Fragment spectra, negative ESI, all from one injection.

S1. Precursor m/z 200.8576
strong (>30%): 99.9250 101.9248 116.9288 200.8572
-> Reads as inorganic or metal-containing ion. This scan alone may not settle the call. It comes off at 10.5 min. Energy setting: 15.

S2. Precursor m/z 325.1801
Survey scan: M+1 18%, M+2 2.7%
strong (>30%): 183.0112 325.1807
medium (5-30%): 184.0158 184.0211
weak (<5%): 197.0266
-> Likely iron adduct ion: FeC12H33N2O4-. It comes off at 8.8 min. Energy setting: 15.

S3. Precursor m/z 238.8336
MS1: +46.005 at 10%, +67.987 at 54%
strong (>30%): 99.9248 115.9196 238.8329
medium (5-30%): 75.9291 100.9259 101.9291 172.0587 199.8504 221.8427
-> Reads as inorganic or metal-containing ion. It comes off at 10.3 min. Energy setting: 15.

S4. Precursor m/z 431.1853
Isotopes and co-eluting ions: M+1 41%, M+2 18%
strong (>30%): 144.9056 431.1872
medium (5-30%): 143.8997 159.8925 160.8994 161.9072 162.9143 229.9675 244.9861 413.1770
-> Losses from the precursor: H2O to 413.1770. It comes off at 9.4 min. Energy setting: 15.

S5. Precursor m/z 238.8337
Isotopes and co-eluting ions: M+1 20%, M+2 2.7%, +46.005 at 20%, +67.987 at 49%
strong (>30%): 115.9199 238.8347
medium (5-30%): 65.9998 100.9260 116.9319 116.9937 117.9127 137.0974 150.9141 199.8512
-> Reads as inorganic or metal-containing ion. This scan alone may not settle the call. It comes off at 9.6 min. Energy setting: 15.

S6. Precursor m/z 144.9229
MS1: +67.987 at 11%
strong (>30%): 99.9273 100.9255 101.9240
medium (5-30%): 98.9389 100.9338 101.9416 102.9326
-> Reads as metal adduct ion. This scan alone may not settle the call. It comes off at 9.6 min. Energy setting: 15.

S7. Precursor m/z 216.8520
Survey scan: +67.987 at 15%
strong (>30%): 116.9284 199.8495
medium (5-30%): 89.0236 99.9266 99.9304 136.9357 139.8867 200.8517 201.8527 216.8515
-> Reads as inorganic or metal-containing ion. It comes off at 9.6 min. Energy setting: 15.

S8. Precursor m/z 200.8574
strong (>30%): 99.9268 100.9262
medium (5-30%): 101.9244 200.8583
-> Reads as inorganic or metal-containing ion. This scan alone may not settle the call. It comes off at 9.6 min. Energy setting: 15.

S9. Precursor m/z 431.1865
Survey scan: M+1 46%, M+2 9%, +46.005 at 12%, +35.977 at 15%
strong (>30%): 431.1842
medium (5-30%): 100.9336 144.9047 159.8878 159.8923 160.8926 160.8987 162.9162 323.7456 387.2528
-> Not annotated. It comes off at 9.2 min. Energy setting: 15.

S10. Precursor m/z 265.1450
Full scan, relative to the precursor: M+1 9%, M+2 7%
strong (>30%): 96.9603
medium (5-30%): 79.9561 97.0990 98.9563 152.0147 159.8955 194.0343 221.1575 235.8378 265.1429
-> Ion formula C15H21O4-; adduct and structure open. This scan alone may not settle the call. Much of the strong signal is not assigned to this ion. It comes off at 8.7 min. Energy setting: 15.

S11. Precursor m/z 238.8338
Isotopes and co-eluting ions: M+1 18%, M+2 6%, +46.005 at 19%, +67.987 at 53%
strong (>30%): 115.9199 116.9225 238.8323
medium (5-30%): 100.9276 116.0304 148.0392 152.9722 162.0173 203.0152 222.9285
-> Reads as inorganic or metal-containing ion. This scan alone may not settle the call. It comes off at 9.7 min. Energy setting: 15.

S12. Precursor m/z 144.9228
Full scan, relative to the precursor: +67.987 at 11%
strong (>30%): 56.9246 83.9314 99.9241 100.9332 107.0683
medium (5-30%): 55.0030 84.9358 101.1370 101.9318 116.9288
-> Reads as metal adduct ion. This scan alone may not settle the call. It comes off at 10.4 min. Energy setting: 15.

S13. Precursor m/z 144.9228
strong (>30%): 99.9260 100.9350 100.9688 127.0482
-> Reads as inorganic or metal-containing ion. This scan alone may not settle the call. The spectrum may be mixed. It comes off at 9.4 min. Energy setting: 15.

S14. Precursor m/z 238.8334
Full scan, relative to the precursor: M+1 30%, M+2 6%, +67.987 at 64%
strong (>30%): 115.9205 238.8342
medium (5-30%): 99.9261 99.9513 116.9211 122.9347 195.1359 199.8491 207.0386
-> Reads as inorganic or metal-containing ion. This scan alone may not settle the call. It comes off at 10.4 min. Energy setting: 15.

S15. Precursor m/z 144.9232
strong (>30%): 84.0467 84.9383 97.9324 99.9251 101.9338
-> Reads as inorganic or metal-containing ion. This scan alone may not settle the call. It comes off at 10.0 min. Energy setting: 15.

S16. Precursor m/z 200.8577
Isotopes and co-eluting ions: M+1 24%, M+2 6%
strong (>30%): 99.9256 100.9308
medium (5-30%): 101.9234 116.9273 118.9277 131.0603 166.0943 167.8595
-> Reads as inorganic or metal-containing ion. It comes off at 10.0 min. Energy setting: 15.

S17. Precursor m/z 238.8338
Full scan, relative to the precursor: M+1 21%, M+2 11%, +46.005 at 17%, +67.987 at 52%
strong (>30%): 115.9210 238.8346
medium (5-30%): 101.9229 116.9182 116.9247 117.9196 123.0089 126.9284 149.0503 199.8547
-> Reads as inorganic or metal-containing ion. This scan alone may not settle the call. It comes off at 10.0 min. Energy setting: 15.

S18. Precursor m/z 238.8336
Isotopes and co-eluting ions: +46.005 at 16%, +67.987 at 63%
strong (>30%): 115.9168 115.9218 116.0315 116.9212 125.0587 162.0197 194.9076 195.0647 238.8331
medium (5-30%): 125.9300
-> Reads as inorganic or metal-containing ion. This scan alone may not settle the call. It comes off at 10.1 min. Energy setting: 15.

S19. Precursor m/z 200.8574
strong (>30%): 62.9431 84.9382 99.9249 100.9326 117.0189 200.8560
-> Reads as inorganic or metal-containing ion. This scan alone may not settle the call. It comes off at 10.1 min. Energy setting: 15.

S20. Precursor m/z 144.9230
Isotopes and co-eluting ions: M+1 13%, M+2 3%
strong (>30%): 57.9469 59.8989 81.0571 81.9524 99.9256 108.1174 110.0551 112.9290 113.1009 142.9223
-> Reads as metal adduct ion. This scan alone may not settle the call. It comes off at 10.6 min. Energy setting: 15.

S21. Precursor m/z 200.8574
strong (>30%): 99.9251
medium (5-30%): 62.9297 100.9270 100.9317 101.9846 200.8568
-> Reads as inorganic or metal-containing ion. This scan alone may not settle the call. It comes off at 9.8 min. Energy setting: 15.

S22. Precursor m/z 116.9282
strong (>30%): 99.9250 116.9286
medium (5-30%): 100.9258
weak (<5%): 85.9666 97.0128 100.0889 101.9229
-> Reads as inorganic or metal-containing ion. This scan alone may not settle the call. It comes off at 8.6 min. Energy setting: 15.

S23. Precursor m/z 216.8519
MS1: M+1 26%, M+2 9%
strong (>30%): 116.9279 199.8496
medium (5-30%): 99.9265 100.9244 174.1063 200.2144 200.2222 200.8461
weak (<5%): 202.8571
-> Reads as inorganic or metal-containing ion. It comes off at 8.8 min. Energy setting: 15.

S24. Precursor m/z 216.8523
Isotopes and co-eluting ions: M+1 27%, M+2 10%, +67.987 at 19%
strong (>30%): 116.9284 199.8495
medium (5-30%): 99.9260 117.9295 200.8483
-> Reads as inorganic or metal-containing ion. It comes off at 9.8 min. Energy setting: 15.

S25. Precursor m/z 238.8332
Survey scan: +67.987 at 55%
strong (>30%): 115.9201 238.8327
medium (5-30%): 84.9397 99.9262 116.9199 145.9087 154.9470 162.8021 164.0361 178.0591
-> Reads as inorganic or metal-containing ion. This scan alone may not settle the call. It comes off at 10.5 min. Energy setting: 15.

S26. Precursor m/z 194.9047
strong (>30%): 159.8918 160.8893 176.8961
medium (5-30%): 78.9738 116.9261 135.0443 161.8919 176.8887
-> Reads as inorganic or metal-containing ion. The spectrum may be mixed. It comes off at 8.6 min. Energy setting: 15.

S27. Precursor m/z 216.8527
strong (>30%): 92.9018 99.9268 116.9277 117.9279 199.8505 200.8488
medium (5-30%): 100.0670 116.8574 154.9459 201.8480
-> Reads as inorganic or metal-containing ion. This scan alone may not settle the call. It comes off at 8.9 min. Energy setting: 15.

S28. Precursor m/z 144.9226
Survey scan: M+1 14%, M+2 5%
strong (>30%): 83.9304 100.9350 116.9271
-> Reads as inorganic or metal-containing ion. This scan alone may not settle the call. It comes off at 10.2 min. Energy setting: 15.

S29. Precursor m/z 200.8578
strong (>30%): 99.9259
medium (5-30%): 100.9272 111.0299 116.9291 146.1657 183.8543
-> Reads as inorganic or metal-containing ion. It comes off at 9.7 min. Energy setting: 15.

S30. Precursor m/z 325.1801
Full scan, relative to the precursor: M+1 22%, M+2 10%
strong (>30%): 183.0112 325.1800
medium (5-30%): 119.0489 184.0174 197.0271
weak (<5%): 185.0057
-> Likely iron adduct ion: FeC12H33N2O4-. It comes off at 8.7 min. Energy setting: 15.

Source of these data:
Instrument: Waters SYNAPT G2-S
